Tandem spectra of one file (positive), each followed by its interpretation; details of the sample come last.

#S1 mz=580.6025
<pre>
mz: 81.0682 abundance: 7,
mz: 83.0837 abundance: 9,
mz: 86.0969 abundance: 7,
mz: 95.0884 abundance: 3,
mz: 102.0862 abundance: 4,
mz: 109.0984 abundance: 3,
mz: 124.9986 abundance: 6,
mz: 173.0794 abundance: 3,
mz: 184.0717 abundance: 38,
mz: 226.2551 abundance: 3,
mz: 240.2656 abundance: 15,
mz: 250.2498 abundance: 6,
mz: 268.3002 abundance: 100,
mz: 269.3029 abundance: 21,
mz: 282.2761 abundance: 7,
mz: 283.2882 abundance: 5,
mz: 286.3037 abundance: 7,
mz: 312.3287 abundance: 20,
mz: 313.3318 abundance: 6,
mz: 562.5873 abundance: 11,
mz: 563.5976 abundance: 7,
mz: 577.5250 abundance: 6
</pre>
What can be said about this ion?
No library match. Formula: undetermined. Mass differences fit H2O to 562.5873. Low-mass fragments fit 86.0969 C5H12N+. RT 7.5 min.

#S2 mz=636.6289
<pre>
mz: 79.0527 abundance: 3,
mz: 81.0695 abundance: 5 assignment: C6H9+,
mz: 82.0652 abundance: 11 assignment: C5H8N+,
mz: 86.0963 abundance: 2,
mz: 93.0689 abundance: 7 assignment: C7H9+,
mz: 96.0786 abundance: 5,
mz: 97.0998 abundance: 2,
mz: 105.0409 abundance: 2,
mz: 121.1001 abundance: 4,
mz: 184.0746 abundance: 3,
mz: 250.2550 abundance: 6,
mz: 252.2681 abundance: 11 assignment: C17H34N+,
mz: 264.2249 abundance: 4,
mz: 264.2687 abundance: 100 assignment: C18H34N+,
mz: 265.2705 abundance: 19,
mz: 282.2818 abundance: 16,
mz: 283.2832 abundance: 4,
mz: 354.3720 abundance: 2,
mz: 600.6097 abundance: 3,
mz: 618.6138 abundance: 6 assignment: C41H80NO2+ loss of H2O,
mz: 619.6321 abundance: 3
</pre>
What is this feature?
Tentatively the lipid Cer 41:1;O2 (C41H81NO3, [M+H]+). (p = 0.60). RT 7.6 min.

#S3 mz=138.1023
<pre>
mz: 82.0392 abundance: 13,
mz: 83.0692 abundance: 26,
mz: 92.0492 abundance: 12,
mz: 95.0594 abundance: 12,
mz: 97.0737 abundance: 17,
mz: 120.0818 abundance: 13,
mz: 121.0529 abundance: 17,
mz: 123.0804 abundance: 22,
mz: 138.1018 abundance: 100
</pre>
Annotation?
Ion formula probably C7H12N3+. RT 7.6 min.

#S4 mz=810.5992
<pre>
mz: 81.0708 abundance: 3,
mz: 83.0879 abundance: 3,
mz: 85.1003 abundance: 3,
mz: 86.0958 abundance: 24 assignment: C5H12N+,
mz: 95.0854 abundance: 8 assignment: C7H11+,
mz: 105.0667 abundance: 3,
mz: 107.0853 abundance: 5 assignment: C8H11+,
mz: 121.0998 abundance: 2,
mz: 123.1162 abundance: 6 assignment: C9H15+,
mz: 124.9991 abundance: 15,
mz: 146.9799 abundance: 10,
mz: 166.0660 abundance: 2,
mz: 184.0728 abundance: 100,
mz: 185.0719 abundance: 7,
mz: 197.0789 abundance: 7 assignment: C10H13O4+,
mz: 203.0688 abundance: 3,
mz: 231.1064 abundance: 2,
mz: 627.5445 abundance: 2,
mz: 808.5781 abundance: 3,
mz: 810.5883 abundance: 6
</pre>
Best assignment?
Ion C46H85NO8P+, likely [M+H]+ of C46H84NO8P; structure open. Likely class: Glycerophospholipids. (p = 0.89). RT 7.7 min.

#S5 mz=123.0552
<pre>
mz: 78.0352 abundance: 9,
mz: 80.0482 abundance: 77 assignment: C5H6N+ loss of HNCO,
mz: 81.0456 abundance: 11 assignment: C4H5N2+ loss of C2H2O,
mz: 82.0633 abundance: 4,
mz: 83.0592 abundance: 38,
mz: 94.0677 abundance: 6,
mz: 96.0440 abundance: 9 assignment: C5H6NO+ loss of HCN,
mz: 100.9401 abundance: 5,
mz: 107.0609 abundance: 20,
mz: 121.0922 abundance: 5,
mz: 123.0548 abundance: 100 assignment: C6H7N2O+ precursor
</pre>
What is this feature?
Ion C6H7N2O+, likely [M+H]+ of C6H6N2O; structure open. This scan alone may not settle the call. (p = 0.86). RT 7.8 min.
Chance of each structure for C6H6N2O [M+H]+: Nicotinamide, NC(=O)c1cccnc1 (0.39); Isonicotinamide, NC(=O)c1ccncc1 (0.07); 4H-pyrrolo[1,2-e][1,2,5]oxadiazine, C1=NOc2cccn2C1 (0.04); other (0.50)

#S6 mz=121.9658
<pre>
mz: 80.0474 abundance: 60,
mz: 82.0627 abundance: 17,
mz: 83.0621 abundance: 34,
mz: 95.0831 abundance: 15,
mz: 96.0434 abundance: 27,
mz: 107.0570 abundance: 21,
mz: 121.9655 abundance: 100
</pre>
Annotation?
Likely inorganic or metal-containing ion. This scan alone may not settle the call. (p = 0.62). RT 7.8 min.

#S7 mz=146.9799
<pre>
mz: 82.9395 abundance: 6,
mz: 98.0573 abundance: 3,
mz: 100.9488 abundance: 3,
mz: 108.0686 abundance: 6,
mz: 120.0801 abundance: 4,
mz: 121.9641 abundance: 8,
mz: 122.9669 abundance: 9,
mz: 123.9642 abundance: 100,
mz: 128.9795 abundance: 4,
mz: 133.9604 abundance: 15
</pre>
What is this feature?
Likely inorganic or metal-containing ion. (p = 0.80). RT 7.9 min.

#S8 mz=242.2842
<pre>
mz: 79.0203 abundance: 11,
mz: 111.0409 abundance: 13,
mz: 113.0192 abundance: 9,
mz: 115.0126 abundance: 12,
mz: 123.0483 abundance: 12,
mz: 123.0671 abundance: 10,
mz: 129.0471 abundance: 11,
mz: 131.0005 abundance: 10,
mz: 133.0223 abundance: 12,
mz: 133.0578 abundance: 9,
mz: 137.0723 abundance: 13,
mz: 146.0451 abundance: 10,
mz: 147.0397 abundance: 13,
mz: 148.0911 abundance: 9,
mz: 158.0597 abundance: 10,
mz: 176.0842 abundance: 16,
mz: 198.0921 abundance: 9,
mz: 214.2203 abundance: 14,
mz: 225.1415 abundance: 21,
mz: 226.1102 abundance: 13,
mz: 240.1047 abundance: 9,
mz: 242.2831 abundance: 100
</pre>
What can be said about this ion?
Composition C16H36N+; not identified further. Much of the strong signal is not assigned to this ion. RT 8.0 min.

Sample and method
Source: Mus musculus
Instrument: maXis
Health: uninfected control
Material: heart tissue
Project: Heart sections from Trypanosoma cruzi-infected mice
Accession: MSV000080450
